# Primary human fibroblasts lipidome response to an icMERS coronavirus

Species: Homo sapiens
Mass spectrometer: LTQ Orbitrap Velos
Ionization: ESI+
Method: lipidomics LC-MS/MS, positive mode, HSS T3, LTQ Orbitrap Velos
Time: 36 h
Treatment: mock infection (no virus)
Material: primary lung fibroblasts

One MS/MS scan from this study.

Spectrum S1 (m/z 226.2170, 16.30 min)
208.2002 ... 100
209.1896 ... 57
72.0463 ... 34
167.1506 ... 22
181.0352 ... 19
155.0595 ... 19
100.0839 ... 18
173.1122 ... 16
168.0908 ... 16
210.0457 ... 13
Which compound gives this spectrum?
Neutral losses: NH3 to 209.1896.
